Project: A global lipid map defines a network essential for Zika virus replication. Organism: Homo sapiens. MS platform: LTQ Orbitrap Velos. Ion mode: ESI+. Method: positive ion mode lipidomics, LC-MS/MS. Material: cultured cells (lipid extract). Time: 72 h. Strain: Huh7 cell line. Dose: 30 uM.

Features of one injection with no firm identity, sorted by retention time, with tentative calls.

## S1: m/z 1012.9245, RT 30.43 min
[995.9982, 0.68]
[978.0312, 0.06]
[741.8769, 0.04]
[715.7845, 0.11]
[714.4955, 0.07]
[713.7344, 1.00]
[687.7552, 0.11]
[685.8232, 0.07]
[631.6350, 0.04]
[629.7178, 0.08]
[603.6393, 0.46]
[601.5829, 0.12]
Ion formula probably C65H122NO6+.

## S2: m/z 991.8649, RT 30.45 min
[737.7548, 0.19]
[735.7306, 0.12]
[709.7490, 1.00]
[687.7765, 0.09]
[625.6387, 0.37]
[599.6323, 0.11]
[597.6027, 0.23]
The ion is C63H116NaO6+. A better scan would help confirm this.

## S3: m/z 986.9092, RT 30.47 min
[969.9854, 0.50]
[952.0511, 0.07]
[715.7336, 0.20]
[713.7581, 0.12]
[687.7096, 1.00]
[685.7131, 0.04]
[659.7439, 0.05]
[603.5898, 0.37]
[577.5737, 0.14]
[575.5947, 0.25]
Ion formula probably C63H120NO6+.

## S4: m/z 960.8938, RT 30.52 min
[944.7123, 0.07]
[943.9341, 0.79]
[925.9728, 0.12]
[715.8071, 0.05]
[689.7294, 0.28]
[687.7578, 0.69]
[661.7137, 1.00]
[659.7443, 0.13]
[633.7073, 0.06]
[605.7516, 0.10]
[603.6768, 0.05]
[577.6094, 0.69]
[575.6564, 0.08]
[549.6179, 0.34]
Ion formula probably C61H118NO6+.

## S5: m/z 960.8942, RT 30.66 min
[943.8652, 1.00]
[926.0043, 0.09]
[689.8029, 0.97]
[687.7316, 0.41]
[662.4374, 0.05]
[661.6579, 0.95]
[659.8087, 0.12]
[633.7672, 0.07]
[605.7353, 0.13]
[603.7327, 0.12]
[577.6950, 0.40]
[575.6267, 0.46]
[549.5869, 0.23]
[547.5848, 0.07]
Ion formula probably C61H118NO6+.

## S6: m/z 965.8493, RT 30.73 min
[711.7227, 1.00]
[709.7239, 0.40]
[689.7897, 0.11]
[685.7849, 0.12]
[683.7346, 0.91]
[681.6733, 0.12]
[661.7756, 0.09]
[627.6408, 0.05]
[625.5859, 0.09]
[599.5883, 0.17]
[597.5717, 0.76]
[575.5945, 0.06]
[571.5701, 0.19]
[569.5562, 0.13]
Ion formula probably C61H114NaO6+. This ion alone may not settle the call.

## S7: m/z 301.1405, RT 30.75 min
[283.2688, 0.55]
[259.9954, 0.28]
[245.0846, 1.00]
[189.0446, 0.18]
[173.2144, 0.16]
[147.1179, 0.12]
Ion formula probably C16H22NaO4+. A better scan would help confirm this.

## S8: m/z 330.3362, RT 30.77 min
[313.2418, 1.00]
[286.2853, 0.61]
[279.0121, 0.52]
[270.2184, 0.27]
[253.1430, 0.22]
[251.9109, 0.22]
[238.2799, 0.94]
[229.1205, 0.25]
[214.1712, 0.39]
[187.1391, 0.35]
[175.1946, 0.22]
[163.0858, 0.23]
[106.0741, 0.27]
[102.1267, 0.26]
Ion formula probably C20H44NO2+.

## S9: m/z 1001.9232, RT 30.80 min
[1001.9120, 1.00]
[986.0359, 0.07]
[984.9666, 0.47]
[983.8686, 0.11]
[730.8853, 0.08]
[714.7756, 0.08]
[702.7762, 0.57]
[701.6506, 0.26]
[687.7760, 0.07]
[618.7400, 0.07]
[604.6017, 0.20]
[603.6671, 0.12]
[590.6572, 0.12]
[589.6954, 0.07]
Ion formula probably C63H121N2O6+. This ion alone may not settle the call.

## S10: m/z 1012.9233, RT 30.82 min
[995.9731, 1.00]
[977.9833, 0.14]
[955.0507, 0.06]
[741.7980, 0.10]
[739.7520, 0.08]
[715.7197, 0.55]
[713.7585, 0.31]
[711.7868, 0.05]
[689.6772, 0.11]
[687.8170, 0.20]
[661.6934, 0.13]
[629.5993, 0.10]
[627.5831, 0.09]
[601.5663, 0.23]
Ion formula probably C65H122NO6+.

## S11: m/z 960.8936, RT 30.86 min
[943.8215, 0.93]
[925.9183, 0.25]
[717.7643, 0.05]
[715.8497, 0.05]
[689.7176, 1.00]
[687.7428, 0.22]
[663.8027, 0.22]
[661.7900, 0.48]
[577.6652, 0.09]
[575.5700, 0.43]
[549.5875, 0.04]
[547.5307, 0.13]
C61H118NO6+; most likely C61H114O6 as [M+NH4]+. No structure assigned.

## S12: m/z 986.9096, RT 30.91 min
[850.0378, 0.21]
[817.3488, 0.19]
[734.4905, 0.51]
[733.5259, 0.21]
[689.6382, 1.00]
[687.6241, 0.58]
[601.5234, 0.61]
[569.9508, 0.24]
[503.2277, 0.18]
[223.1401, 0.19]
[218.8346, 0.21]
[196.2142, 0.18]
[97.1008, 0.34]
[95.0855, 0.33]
The ion is C63H120NO6+.

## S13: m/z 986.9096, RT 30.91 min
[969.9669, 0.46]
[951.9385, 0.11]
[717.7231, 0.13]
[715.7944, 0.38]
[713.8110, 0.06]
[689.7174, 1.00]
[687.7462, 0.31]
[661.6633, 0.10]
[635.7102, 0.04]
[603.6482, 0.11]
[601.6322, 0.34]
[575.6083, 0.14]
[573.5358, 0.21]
The ion is C63H120NO6+.

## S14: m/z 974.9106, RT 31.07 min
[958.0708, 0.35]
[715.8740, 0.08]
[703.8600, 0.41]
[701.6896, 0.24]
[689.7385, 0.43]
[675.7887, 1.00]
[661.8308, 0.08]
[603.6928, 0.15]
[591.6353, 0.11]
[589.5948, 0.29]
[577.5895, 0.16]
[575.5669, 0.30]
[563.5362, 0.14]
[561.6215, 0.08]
Ion formula probably C62H120NO6+.

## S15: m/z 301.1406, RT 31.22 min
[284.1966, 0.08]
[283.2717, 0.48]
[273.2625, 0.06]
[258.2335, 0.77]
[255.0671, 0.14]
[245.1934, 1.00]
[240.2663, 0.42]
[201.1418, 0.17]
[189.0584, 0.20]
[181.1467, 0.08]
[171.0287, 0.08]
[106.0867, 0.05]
Ion formula probably C16H22NaO4+. A better scan would help confirm this. Some main peaks are unassigned, so the spectrum may be mixed.
